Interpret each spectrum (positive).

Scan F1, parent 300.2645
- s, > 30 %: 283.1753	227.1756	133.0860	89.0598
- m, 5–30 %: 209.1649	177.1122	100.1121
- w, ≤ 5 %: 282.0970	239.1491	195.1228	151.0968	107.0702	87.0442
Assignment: Small ions: 100.1121 C6H14N+, 89.0598 C4H9O2+. Commonly read as 89.0598 (polyethylene glycol unit), though other structures fit. It comes off at 2.7 min.

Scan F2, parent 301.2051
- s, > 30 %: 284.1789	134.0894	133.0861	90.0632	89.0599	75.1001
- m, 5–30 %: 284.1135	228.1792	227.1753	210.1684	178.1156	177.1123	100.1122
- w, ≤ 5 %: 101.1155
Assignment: Best ion formula, uncertain: C12H30NO7+. What was isolated is the M+1 isotope of that ion. It comes off at 2.8 min.

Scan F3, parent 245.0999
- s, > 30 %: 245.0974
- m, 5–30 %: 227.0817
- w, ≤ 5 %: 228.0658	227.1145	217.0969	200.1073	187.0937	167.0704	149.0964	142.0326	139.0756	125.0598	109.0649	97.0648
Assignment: Small ions: 109.0649 C7H9O+. It comes off at 2.6 min.

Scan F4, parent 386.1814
- s, > 30 %: 369.1561	369.1192	351.1448 [C18H23O7+ (H2O + NH3 lost)]	351.1076	333.1336 [C18H21O6+ (2 H2O + NH3 lost)]	333.0967	323.1130 [C16H19O7+ (C2H9NO lost)]	315.1230 [C18H19O5+ (H9NO3 lost)]	305.1386 [C17H21O5+ (CH7NO3 lost)]	305.1023 [C16H17O6+ (C2H11NO2 lost)]	287.1278 [C17H19O4+ (CH9NO4 lost)]	287.0918 [C16H15O5+ (C2H13NO3 lost)]
- m, 5–30 %: 259.0967 [C15H15O4+ (C3H13NO4 lost)]	245.1180 [C15H17O3+ (C3H11NO5 lost)]
Assignment: C18H28NO8+; most likely C18H24O8 as [M+NH4]+. No structure assigned. Estimated probability 0.99. It comes off at 3.0 min.

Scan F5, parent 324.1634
- s, > 30 %: 237.0947 [C13H17O2S+ (C4H9NO lost)]	167.0163 [C8H7O2S+ (C9H19NO lost)]
- m, 5–30 %: 307.1282	222.0712 [C12H14O2S+•]	88.0758 [C4H10NO+]
- w, ≤ 5 %: 306.1769	306.1372	306.0982	289.1173	279.1338	219.0844	190.1001	147.0807	121.0283
Assignment: Best ion formula, uncertain: C17H26NO3S+. Estimated probability 0.64. It comes off at 2.7 min.
Possible structures for C17H25NO3S [M+H]+ (probability): CS(=O)c1ccc(C(=O)CCC(C)(C)N2CCOCC2)cc1 (in silico): 0.14; none of these: 0.86

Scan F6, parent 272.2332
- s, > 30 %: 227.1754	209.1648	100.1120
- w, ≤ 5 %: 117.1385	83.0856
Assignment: Mass differences fit C2H7N to 227.1754. Tentative formulas, best first: C14H30N3O2+ 0.84. The first would be C14H29N3O2 as [M+H]+. If C14H30N3O2+: fragment formulas: 227.1754 C12H23N2O2+, 209.1648 C12H21N2O+, 100.1120 C6H14N+. It comes off at 2.8 min.

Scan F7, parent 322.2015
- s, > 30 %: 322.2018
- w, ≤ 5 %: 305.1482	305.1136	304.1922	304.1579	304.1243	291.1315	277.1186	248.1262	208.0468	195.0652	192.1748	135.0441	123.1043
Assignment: Best ion formula, uncertain: C18H28NO4+. It comes off at 2.2 min.

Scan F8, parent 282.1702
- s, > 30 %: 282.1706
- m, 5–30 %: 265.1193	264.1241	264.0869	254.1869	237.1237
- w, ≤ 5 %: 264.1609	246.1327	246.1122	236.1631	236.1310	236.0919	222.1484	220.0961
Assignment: The ion is C15H24NO4+. A better scan would help confirm this. It comes off at 2.3 min.

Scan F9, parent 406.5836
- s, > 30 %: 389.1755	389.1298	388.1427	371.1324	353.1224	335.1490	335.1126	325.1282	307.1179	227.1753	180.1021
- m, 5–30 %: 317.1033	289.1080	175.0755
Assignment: Unknown. It comes off at 2.9 min.

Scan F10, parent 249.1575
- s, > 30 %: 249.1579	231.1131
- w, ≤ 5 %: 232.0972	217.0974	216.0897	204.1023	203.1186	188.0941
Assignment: The ion is C12H22N2NaO2+. Another ion of the same compound would help confirm this. It comes off at 2.7 min.

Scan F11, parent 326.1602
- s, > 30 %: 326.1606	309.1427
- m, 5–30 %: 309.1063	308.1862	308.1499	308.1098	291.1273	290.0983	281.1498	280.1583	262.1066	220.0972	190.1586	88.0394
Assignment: The ion is C16H24NO6+. A better scan would help confirm this. It comes off at 2.4 min.

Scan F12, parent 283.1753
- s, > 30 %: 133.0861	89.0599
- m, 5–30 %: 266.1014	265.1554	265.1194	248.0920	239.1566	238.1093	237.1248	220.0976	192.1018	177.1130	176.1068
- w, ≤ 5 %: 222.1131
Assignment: Small ions: 133.0861 C6H13O3+, 89.0599 C4H9O2+. Commonly read as 133.0861 (polyethylene glycol unit), 89.0599 (polyethylene glycol unit), though other structures fit. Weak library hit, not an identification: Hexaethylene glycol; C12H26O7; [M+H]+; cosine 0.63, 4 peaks. It comes off at 2.5 min.

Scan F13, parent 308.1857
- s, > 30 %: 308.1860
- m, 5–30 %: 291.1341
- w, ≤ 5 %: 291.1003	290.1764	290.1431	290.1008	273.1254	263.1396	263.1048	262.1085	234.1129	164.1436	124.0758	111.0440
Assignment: Best ion formula, uncertain: C17H26NO4+. A better scan would help confirm this. It comes off at 2.4 min.

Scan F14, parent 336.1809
- s, > 30 %: 336.1811 [precursor]
- m, 5–30 %: 319.1275	208.1338 [C12H18NO2+ (C6H8O3 lost)]	176.0921 [C7H14NO4+ (C11H12O lost)]
- w, ≤ 5 %: 318.1722	318.1419	318.1020	291.1346	239.1489	190.1074 [C8H16NO4+ (C10H10O lost)]	140.0709	101.0599 [C5H9O2+]	97.0286 [C5H5O2+]	89.0598
Assignment: Best ion formula, uncertain: C18H26NO5+. This spectrum alone may not be enough to confirm it. Estimated probability 0.73. It comes off at 2.1 min.

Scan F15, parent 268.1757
- s, > 30 %: 223.1186 [C9H19O6+ (C2H7N lost)]	103.0391 [C4H7O3+ (C7H19NO3 lost)]
- m, 5–30 %: 251.1388	250.1792	250.1444	250.1075	250.0709	222.1137	208.0966	206.1171	205.1066 [C9H17O5+ (C2H9NO lost)]	204.1012	147.0653 [C6H11O4+ (C5H15NO2 lost)]	101.0599 [C5H9O2+ (C6H17NO4 lost)]
Assignment: C11H26NO6+; most likely C11H22O6 as [M+NH4]+. No structure assigned. Estimated probability 0.87. It comes off at 2.6 min.

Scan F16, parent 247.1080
- s, > 30 %: 247.1078 [precursor]	229.0978 [C13H13N2O2+ (H2O lost)]
- m, 5–30 %: 229.1331	229.0637	202.0649	201.1029 [C12H13N2O+ (CH2O2 lost)]
- w, ≤ 5 %: 219.1133 [C12H15N2O2+ (CO lost)]	203.1544	203.1177 [C12H15N2O+ (CO2 lost)]	174.0785	170.0809 [C8H12NO3+ (C5H3N lost)]	160.1124 [C11H14N+ (C2HNO3 lost)]	125.0598 [C7H9O2+ (C6H6N2O lost)]	124.0869
Assignment: C13H15N2O3+; most likely C13H14N2O3 as [M+H]+. No structure assigned. A better scan would help confirm this. Estimated probability 0.88. It comes off at 2.3 min.

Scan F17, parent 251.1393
- s, > 30 %: 251.1401 [precursor]
- m, 5–30 %: 233.1290 [C13H17N2O2+ (H2O lost)]	233.0929
- w, ≤ 5 %: 234.1111	234.0767	219.1128 [C12H15N2O2+ (CH4O lost)]	207.1129 [C11H15N2O2+ (C2H4O lost)]	206.1173 [C12H16NO2+ (CH3NO lost)]	205.1353	205.0989	191.0825 [C10H11N2O2+ (C3H8O lost)]	189.1389 [C12H17N2+ (CH2O3 lost)]	188.1068 [C12H14NO+ (CH5NO2 lost)]	146.0602 [C9H8NO+ (C4H11NO2 lost)]
Assignment: C13H19N2O3+; most likely C13H18N2O3 as [M+H]+. No structure assigned. Estimated probability 0.79. It comes off at 2.1 min.

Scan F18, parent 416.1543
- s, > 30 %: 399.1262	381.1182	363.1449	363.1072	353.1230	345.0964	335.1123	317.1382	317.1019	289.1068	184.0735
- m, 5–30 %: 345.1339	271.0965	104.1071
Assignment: Mass differences fit H2O + NH3 to 381.1182. Small ions: 104.1071 C5H14NO+. Commonly read as 104.1071 (choline), though other structures fit. Tentative formulas, best first: C18H26NO10+ 0.14. It comes off at 2.8 min.

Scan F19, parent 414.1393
- s, > 30 %: 397.1624	397.1148	379.1400	379.1023 [C18H19O9+ (H2O + NH3 lost)]	361.1295	361.0913 [C18H17O8+ (2 H2O + NH3 lost)]	351.1081 [C17H19O8+ (CH5NO2 lost)]	343.1184	333.1341	333.0967 [C17H17O7+ (CH7NO3 lost)]	315.1233	315.0864 [C17H15O6+ (CH9NO4 lost)]	297.1125
- m, 5–30 %: 287.1281 [C17H19O4+ (CH5NO6 lost)]
Assignment: The ion is C18H24NO10+. Estimated probability 0.96. It comes off at 2.9 min.

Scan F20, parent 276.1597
- s, > 30 %: 276.1600 [precursor]
- w, ≤ 5 %: 259.1104	258.1501	258.1143	241.1079	232.1325 [C14H18NO2+ (C2H4O lost)]	230.1538 [C15H20NO+ (CH2O2 lost)]	230.1164	223.0977	216.1036	214.1435	184.0973 [C9H14NO3+ (C7H8 lost)]	181.0860 [C10H13O3+ (C6H9N lost)]	113.0598 [C6H9O2+ (C10H13NO lost)]
Assignment: The ion is C16H22NO3+. Estimated probability 1.00. It comes off at 2.1 min.

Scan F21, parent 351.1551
- s, > 30 %: 351.1558 [precursor]	333.1448 [C17H21N2O5+ (H2O lost)]
- m, 5–30 %: 334.1360	333.1068	319.1288 [C16H19N2O5+ (CH4O lost)]	315.1323	305.1469	305.1126 [C15H17N2O5+ (C2H6O lost)]	301.1186 [C16H17N2O4+ (CH6O2 lost)]	291.1338 [C15H19N2O4+ (C2H4O2 lost)]	273.1223
- w, ≤ 5 %: 289.1555 [C16H21N2O3+ (CH2O3 lost)]	288.1240 [C16H18NO4+ (CH5NO2 lost)]	287.1363 [C13H21NO6+•]
Assignment: Best ion formula, uncertain: C17H23N2O6+. Estimated probability 0.85. It comes off at 2.8 min.

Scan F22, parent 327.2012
- s, > 30 %: 327.2002 [precursor]	310.1286	133.0861 [C6H13O3+ (C8H18O5 lost)]	89.0598 [C4H9O2+]
- m, 5–30 %: 309.1449	309.1071	292.1193	291.1288	282.1339	281.1511	264.1227	203.1063	177.1129 [C8H17O4+ (C6H14O4 lost)]	124.0760
Assignment: Tentatively heptaethylene glycol, OCCOCCOCCOCCOCCOCCOCCO (C14H30O8, [M+H]+). A better scan would help confirm this. Estimated probability 0.58. It comes off at 3.0 min.
Possible structures for C14H30O8 [M+H]+ (probability): heptaethylene glycol, OCCOCCOCCOCCOCCOCCOCCO: 0.58; none of these: 0.42

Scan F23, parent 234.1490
- s, > 30 %: 234.1491 [precursor]
- m, 5–30 %: 217.1085	184.0970	111.0442 [C6H7O2+ (C8H13N lost)]	83.0493 [C5H7O+ (C9H13NO lost)]
- w, ≤ 5 %: 202.1075	173.0815	152.0707 [C8H10NO2+ (C6H10 lost)]	142.0864 [C7H12NO2+ (C7H8 lost)]	128.0708 [C6H10NO2+ (C8H10 lost)]	126.0551 [C6H8NO2+ (C8H12 lost)]	125.0599 [C7H9O2+ (C7H11N lost)]	110.0601 [C6H8NO+ (C8H12O lost)]	87.0442 [C4H7O2+ (C10H13N lost)]
Assignment: The ion is C14H20NO2+. Estimated probability 1.00. It comes off at 2.2 min.

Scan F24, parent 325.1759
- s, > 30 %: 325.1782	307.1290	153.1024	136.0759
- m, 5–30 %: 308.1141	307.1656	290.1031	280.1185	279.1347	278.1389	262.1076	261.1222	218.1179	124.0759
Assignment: Mass differences fit H2O to 307.1656, C2H7N to 280.1185, C2H6O to 279.1347. Small ions: 153.1024 C8H13N2O+, 136.0759 C8H10NO+, 124.0759 C7H10NO+. Commonly read as 136.0759 (tyrosine immonium), though other structures fit. It comes off at 2.9 min.

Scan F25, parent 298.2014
- s, > 30 %: 298.2018 [precursor]	280.1911 [C16H26NO3+ (H2O lost)]	186.1128 [C9H16NO3+ (C7H12O lost)]
- m, 5–30 %: 281.1478	281.1128	280.1562	280.1202	264.1234	253.1197	252.1231	239.1394	168.1021 [C9H14NO2+ (C7H14O2 lost)]	164.1075 [C10H14NO+ (C6H14O3 lost)]	126.0552 [C6H8NO2+ (C10H20O2 lost)]
Assignment: The ion is C16H28NO4+. A better scan would help confirm this. Estimated probability 0.97. It comes off at 2.1 min.

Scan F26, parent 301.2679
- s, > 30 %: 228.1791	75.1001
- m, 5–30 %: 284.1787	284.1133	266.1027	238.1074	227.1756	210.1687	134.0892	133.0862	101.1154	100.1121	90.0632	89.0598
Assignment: Small ions: 100.1121 C6H14N+, 89.0598 C4H9O2+. Commonly read as 89.0598 (polyethylene glycol unit), though other structures fit. It comes off at 2.9 min.

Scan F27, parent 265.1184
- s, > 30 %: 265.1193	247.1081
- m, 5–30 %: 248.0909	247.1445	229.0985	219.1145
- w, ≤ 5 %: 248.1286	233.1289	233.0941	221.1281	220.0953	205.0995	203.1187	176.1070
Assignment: The ion is C13H17N2O4+. It comes off at 2.4 min.

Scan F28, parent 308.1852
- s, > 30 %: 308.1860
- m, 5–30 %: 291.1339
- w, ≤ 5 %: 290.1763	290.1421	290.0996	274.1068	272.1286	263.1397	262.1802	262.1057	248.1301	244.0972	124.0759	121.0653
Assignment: Best ion formula, uncertain: C17H26NO4+. Another ion of the same compound would help confirm this. It comes off at 2.8 min.

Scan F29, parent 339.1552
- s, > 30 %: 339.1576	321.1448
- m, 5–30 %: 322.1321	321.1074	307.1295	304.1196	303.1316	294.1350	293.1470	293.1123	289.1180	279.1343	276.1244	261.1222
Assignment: Mass differences fit H2O to 321.1448, CH4O to 307.1295, CH3NO to 294.1350, C2H4O2 to 279.1343. It comes off at 2.7 min.

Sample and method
Source given for the study: Ocean Environmental Samples
MS platform: Q Exactive
Study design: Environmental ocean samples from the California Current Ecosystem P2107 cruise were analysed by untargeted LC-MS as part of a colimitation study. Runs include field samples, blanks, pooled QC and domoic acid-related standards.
Run details: method: Q Exactive
Data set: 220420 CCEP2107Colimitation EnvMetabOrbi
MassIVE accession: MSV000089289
